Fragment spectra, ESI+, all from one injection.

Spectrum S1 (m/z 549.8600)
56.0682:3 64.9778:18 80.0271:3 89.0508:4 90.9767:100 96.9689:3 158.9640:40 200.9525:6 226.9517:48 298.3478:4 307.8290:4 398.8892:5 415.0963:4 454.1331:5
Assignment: Reads as inorganic or metal-containing ion. Estimated probability 0.80. RT 347 s.

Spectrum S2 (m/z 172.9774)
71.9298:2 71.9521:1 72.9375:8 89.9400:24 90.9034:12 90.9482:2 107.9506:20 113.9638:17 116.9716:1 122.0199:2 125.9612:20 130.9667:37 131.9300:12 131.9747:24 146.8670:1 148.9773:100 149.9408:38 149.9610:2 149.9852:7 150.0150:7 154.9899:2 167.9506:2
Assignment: Reads as inorganic or metal-containing ion. Estimated probability 0.80. RT 519 s.

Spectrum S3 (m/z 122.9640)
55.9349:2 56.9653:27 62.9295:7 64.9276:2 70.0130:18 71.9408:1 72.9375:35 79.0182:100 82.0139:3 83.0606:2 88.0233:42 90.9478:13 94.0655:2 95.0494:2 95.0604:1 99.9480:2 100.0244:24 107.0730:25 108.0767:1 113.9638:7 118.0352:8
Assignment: Reads as inorganic or metal-containing ion. A better scan would help confirm this. Estimated probability 0.78. RT 366 s.

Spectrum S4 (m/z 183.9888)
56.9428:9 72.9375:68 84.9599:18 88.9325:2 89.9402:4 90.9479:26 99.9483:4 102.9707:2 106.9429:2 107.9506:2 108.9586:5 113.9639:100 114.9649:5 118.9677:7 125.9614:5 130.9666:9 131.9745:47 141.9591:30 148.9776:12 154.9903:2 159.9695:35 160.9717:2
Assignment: Reads as inorganic or metal-containing ion. Estimated probability 0.80. RT 111 s.

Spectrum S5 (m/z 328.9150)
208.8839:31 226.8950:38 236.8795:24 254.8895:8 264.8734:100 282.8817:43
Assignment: Reads as inorganic or metal-containing ion. Estimated probability 0.80. RT 96 s.

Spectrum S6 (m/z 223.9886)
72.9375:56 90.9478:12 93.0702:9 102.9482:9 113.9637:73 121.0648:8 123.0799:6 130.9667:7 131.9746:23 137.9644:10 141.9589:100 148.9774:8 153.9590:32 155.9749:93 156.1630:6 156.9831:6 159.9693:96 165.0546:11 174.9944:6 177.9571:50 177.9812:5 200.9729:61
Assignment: Reads as inorganic or metal-containing ion. Estimated probability 0.80. RT 125 s.

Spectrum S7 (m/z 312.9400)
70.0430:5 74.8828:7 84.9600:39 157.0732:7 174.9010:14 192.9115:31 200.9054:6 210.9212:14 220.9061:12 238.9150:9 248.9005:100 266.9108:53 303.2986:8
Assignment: Reads as inorganic or metal-containing ion. Estimated probability 0.80. RT 461 s.

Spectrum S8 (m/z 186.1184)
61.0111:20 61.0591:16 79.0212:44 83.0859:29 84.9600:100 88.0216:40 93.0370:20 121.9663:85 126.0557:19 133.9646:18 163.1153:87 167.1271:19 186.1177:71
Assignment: No confident formula. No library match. RT 123 s.

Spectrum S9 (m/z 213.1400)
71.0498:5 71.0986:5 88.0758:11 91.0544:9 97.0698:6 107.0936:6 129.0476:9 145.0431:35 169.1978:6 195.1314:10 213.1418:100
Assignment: No confident formula. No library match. RT 269 s.

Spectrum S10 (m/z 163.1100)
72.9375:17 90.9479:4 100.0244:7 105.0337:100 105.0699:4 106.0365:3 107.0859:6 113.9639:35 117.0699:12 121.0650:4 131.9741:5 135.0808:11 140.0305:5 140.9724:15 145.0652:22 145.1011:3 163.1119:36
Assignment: Ion C11H15O+, likely [M+H]+ of C11H14O; structure open. Estimated probability 0.71. RT 134 s.
Peak formulas, by exact mass: 105.0337 C7H5O+ (C4H10 lost) | 105.0699 C8H9+ (C3H6O lost) | 107.0859 C8H11+ (C3H4O lost) | 117.0699 C9H9+ (C2H6O lost) | 121.0650 C8H9O+ (C3H6 lost) | 135.0808 C9H11O+ (C2H4 lost) | 163.1119 C11H15O+ precursor
Possible structures for C11H14O [M+H]+ (probability): 7% 2-methyl-2,3,4,4a-tetrahydrocyclohepta[b]pyran, CC1CCC2C=CC=CC=C2O1 | 4% 2,4-dimethyl-1-propoxycyclohexa-1,3-dien-5-yne, CCCOc1c#cc(C)cc1C | 3% 3-butan-2-yl-3H-cyclopenta[c]furan, CCC(C)C1OC=C2C=CC=C21 | 86% not listed

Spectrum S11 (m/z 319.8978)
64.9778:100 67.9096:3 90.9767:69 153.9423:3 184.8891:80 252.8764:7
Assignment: Reads as inorganic or metal-containing ion. Estimated probability 0.65. RT 346 s.

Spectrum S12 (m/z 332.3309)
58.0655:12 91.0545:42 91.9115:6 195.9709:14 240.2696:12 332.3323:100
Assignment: Likely Benzyl-dimethyl-tetradecylammonium, CCCCCCCCCCCCCC[N+](C)(C)Cc1ccccc1 or a close isomer (C23H42N, [M]+). Class: Benzene and substituted derivatives. Estimated probability 0.72. RT 147 s.
Peak formulas, by exact mass: 58.0655 C3H8N+ | 91.0545 C7H7+ | 240.2696 C16H34N+ (C7H8 lost) | 332.3323 C23H42N+ precursor
Possible structures for C23H42N [M]+ (probability): 72% Benzyl-dimethyl-tetradecylammonium, CCCCCCCCCCCCCC[N+](C)(C)Cc1ccccc1 | 28% not listed

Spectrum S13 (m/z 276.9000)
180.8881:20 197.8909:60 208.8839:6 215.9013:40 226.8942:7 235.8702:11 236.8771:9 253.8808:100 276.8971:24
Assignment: Reads as inorganic or metal-containing ion. Estimated probability 0.80. RT 444 s.

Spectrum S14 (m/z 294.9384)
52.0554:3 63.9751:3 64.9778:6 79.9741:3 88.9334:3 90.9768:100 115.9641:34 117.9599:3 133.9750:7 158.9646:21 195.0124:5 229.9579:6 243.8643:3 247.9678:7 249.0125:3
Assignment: Reads as inorganic or metal-containing ion. Estimated probability 0.80. RT 233 s.

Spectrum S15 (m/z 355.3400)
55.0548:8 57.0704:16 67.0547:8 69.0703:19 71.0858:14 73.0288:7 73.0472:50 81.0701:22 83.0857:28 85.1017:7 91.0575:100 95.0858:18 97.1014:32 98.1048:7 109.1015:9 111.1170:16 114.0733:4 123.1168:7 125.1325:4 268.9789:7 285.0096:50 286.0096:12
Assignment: The ion is C22H44NO2+. What was isolated is the M+1 isotope of that ion. RT 165 s.

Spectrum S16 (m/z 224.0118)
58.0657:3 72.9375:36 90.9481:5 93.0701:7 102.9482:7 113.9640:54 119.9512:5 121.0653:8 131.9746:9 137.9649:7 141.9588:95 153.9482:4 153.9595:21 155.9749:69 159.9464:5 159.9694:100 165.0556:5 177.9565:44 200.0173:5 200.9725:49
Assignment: Reads as inorganic or metal-containing ion. Estimated probability 0.80. RT 127 s.

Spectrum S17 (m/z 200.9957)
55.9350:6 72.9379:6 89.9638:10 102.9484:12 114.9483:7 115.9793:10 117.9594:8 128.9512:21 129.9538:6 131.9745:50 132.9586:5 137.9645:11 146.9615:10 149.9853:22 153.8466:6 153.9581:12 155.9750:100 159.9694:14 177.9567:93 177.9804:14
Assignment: Reads as inorganic or metal-containing ion. Estimated probability 0.80. RT 112 s.

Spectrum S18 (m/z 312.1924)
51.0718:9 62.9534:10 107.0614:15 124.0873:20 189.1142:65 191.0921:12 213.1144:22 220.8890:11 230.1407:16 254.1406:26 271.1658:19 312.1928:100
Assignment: No confident formula. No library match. RT 361 s.

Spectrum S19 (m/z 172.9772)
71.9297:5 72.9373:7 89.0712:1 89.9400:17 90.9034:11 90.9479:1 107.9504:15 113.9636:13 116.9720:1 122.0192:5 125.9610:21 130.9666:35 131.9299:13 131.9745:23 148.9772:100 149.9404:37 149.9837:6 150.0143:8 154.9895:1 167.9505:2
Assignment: Reads as inorganic or metal-containing ion. Estimated probability 0.80. RT 434 s.

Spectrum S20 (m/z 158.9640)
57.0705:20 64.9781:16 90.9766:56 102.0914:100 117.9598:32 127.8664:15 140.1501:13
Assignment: Reads as inorganic or metal-containing ion. A better scan would help confirm this. Estimated probability 0.78. RT 228 s.

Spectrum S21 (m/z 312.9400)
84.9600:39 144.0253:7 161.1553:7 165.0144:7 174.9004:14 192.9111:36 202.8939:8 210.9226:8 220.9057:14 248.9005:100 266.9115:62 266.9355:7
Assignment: Reads as inorganic or metal-containing ion. Estimated probability 0.80. RT 522 s.

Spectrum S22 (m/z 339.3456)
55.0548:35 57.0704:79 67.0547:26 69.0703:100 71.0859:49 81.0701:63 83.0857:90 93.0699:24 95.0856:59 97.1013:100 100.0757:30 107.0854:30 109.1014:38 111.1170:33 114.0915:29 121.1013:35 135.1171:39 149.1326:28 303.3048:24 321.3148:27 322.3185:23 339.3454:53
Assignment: Tentatively the lipid FA 22:1 amide (C22H43NO, [M+H]+). What was isolated is the M+1 isotope of that ion. Estimated probability 0.86. RT 165 s.

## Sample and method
MS platform: Q Exactive
Run type: blank
Dataset: ONR Primary - Rat - fecal
Keywords: ONR, Stool, metabolomics, sleep, GNPS
Accession: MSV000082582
